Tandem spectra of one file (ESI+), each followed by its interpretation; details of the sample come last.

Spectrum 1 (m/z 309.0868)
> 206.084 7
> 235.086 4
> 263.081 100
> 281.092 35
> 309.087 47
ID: Likely Flazin, O=C(O)c1cc2c([nH]c3ccccc32)c(-c2ccc(CO)o2)n1 (C17H12N2O4, [M+H]+). (p = 0.76). Eluted at 206 s.
Chance of each structure for C17H12N2O4 [M+H]+: Flazin, O=C(O)c1cc2c([nH]c3ccccc32)c(-c2ccc(CO)o2)n1, p=76% | not listed, p=24%
Assigned peaks: 263.081: C16H11N2O2+ (CH2O2 lost) | 281.092: C16H13N2O3+ (CO lost) | 309.087: C17H13N2O4+ (precursor)

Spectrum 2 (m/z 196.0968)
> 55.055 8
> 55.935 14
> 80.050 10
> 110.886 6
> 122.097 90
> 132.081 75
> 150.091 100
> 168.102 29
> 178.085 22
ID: Tentatively 2-(2-formylpyrrol-1-yl)-3-methylbutanoic acid, CC(C)C(C(=O)O)n1cccc1C=O (C10H13NO3, [M+H]+). (p = 0.56). Eluted at 200 s.
Chance of each structure for C10H13NO3 [M+H]+: 2-(2-formylpyrrol-1-yl)-3-methylbutanoic acid, CC(C)C(C(=O)O)n1cccc1C=O, p=56% | 5-formyl-4-(2-methylpropyl)-1H-pyrrole-3-carboxylic acid, CC(C)Cc1c(C(=O)O)c[nH]c1C=O, p=4% | 3-tert-butyl-4-formyl-1H-pyrrole-2-carboxylic acid, CC(C)(C)c1c(C=O)c[nH]c1C(=O)O, p=3% | not listed, p=37%
Assigned peaks: 55.055: C4H7+ | 80.050: C5H6N+ | 122.097: C8H12N+ (C2H2O3 lost) | 132.081: C9H10N+ (CH2O2 + H2O lost) | 150.091: C9H12NO+ (CH2O2 lost) | 168.102: C9H14NO2+ (CO lost)

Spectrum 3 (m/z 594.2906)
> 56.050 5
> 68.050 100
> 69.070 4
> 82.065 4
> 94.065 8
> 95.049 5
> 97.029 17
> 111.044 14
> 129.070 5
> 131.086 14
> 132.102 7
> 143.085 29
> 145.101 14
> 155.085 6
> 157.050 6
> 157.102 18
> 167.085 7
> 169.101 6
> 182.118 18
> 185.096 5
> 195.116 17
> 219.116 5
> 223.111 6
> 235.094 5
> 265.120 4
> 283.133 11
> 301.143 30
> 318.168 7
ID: Formula candidates: C30H44NO11+ (score 0.76, explains 100%). Assuming C30H44NO11+: peaks explained: 301.143 C18H21O4+, 283.133 C18H19O3+, 223.111 C16H15O+, 195.116 C15H15+, 185.096 C13H13O+, 182.118 C10H16NO2+, 169.101 C13H13+, 167.085 C13H11+, 157.102 C12H13+, 157.050 C7H9O4+, 155.085 C12H11+, 145.101 C11H13+, 143.085 C11H11+, 131.086 C10H11+, 129.070 C10H9+, 111.044 C6H7O2+, 97.029 C5H5O2+, 95.049 C6H7O+, 69.070 C5H9+. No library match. Eluted at 195 s.

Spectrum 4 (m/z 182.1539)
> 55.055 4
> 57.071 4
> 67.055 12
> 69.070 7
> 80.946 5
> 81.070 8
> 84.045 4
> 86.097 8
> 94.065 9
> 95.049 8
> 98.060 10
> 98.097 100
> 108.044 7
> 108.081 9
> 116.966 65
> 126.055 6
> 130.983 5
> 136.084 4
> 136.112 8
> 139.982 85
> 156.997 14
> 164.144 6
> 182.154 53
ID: The ion is C11H20NO+. Possibly formed in the source. Eluted at 177 s.

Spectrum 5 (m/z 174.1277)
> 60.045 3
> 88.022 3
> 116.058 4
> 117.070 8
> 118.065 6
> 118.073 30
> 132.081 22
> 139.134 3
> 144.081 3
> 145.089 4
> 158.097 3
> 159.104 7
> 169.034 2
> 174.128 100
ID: C12H16N+; most likely C12H15N as [M+H]+. No structure assigned. (p = 0.79). Eluted at 186 s.
Chance of each structure for C12H15N [M+H]+: 2,2,4-Trimethyl-1,2-dihydroquinoline, CC1=CC(C)(C)Nc2ccccc21, p=21% | 3-butyl-1H-indole, CCCCc1c[nH]c2ccccc12, p=4% | 3-(2-methylpropyl)-1H-indole, CC(C)Cc1c[nH]c2ccccc12, p=3% | not listed, p=72%
Assigned peaks: 117.070: C9H9+ (C3H7N lost) | 118.065: C8H8N+ (C4H8 lost) | 132.081: C9H10N+ (C3H6 lost) | 144.081: C10H10N+ (C2H6 lost) | 145.089: C10H11N+• | 158.097: C11H12N+ (CH4 lost) | 159.104: C11H13N+• | 174.128: C12H16N+ (precursor)

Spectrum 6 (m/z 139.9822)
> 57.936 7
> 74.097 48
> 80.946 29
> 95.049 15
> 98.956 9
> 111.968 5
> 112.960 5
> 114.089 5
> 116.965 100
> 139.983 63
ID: Reads as inorganic or metal-containing ion. (p = 0.80). Eluted at 182 s.

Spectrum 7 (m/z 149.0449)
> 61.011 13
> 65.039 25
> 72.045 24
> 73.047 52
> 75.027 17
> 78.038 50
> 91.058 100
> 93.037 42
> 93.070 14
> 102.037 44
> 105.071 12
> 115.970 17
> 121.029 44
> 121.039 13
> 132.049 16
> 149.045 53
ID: By mass alone: 72.045 C3H6NO+. No formula scored well. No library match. Eluted at 200 s.

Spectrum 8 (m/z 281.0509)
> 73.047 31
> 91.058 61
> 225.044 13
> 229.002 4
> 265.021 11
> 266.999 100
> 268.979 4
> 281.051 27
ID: Reads as siloxane background ion. (p = 0.95). Eluted at 182 s.

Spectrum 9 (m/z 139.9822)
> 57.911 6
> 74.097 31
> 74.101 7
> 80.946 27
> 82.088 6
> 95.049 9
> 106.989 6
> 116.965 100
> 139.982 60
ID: Reads as inorganic or metal-containing ion. (p = 0.80). Eluted at 206 s.

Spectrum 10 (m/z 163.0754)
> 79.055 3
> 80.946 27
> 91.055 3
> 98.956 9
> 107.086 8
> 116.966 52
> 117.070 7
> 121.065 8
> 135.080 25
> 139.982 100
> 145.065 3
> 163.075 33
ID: The ion is C10H11O2+. This scan alone may not settle the call. Much of the strong signal is not assigned to this ion. Eluted at 172 s.

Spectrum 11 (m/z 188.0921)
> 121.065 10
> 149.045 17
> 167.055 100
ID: Reads as siloxane background ion. (p = 0.95). Eluted at 174 s.

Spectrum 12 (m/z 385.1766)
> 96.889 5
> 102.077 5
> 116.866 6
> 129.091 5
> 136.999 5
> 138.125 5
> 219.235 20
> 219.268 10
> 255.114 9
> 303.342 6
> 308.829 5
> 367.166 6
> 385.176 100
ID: Precursor loses H2O to 367.166. By mass alone: 129.091 C7H13O2+. No formula scored well. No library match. Eluted at 206 s.

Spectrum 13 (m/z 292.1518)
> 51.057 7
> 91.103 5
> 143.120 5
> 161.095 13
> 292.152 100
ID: The ion is C14H23NNaO4+. This ion alone may not settle the call. Eluted at 193 s.

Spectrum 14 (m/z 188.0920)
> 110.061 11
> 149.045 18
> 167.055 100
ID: Reads as siloxane background ion. (p = 0.95). Eluted at 200 s.

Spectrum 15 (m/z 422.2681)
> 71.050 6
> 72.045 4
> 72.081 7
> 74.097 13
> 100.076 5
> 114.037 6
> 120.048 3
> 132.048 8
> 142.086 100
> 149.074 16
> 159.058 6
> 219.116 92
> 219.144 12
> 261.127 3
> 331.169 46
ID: By mass alone: 142.086 C7H12NO2+, 74.097 C4H12N+, 72.081 C4H10N+, 71.050 C4H7O+. Formula candidates: C19H40N3O5S+ (score 0.34, explains 84%). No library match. Eluted at 167 s.

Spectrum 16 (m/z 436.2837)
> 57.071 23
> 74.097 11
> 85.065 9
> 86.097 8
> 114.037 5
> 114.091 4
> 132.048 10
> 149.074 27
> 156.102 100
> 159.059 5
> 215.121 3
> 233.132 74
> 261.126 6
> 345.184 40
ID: By mass alone: 86.097 C5H12N+, 85.065 C5H9O+, 74.097 C4H12N+, 57.071 C4H9+. No formula scored well. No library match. Eluted at 196 s.

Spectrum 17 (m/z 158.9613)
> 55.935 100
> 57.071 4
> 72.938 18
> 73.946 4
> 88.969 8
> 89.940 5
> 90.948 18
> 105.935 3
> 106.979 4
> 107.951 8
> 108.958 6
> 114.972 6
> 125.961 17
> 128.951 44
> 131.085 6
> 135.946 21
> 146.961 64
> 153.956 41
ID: Reads as inorganic or metal-containing ion. (p = 0.80). Eluted at 171 s.

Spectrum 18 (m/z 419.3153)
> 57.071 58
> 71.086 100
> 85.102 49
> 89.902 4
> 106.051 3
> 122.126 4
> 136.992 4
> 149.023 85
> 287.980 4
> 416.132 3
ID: C26H43O4+; most likely C26H42O4 as [M+H]+. No structure assigned. Likely class: Benzene and substituted derivatives. (p = 0.97). Eluted at 189 s.
Chance of each structure for C26H42O4 [M+H]+: Diisononyl phthalate, CC(C)CCCCCCOC(=O)c1ccccc1C(=O)OCCCCCCC(C)C, p=30% | Bis(3,5,5-trimethylhexyl) phthalate, CC(CCOC(=O)c1ccccc1C(=O)OCCC(C)CC(C)(C)C)CC(C)(C)C, p=5% | bis(2,4-dimethylheptyl) benzene-1,2-dicarboxylate, CCCC(C)CC(C)COC(=O)c1ccccc1C(=O)OCC(C)CC(C)CCC, p=3% | not listed, p=62%
Assigned peaks: 57.071: C4H9+ | 71.086: C5H11+ | 85.102: C6H13+ | 149.023: C8H5O3+

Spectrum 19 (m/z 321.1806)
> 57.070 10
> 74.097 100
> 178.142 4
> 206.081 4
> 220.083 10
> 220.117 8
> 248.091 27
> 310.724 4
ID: C17H25N2O4+; most likely C17H24N2O4 as [M+H]+. No structure assigned. (p = 0.83). Eluted at 189 s.
Assigned peaks: 57.070: C4H9+ | 74.097: C4H12N+ | 248.091: C13H14NO4+ (C4H11N lost)

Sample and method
The study covers: Botrytis cinerea, Bacillus subtilis
MS platform: Q Exactive HF
Preparation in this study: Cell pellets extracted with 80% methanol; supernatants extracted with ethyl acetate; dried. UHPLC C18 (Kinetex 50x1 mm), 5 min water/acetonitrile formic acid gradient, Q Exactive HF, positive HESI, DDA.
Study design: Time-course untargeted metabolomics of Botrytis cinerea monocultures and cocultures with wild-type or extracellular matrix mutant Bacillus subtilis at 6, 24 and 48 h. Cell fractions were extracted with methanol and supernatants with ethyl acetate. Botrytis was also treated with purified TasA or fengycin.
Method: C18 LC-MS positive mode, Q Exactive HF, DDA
Title: Botrytis-Bacillus - Interaction
Tags: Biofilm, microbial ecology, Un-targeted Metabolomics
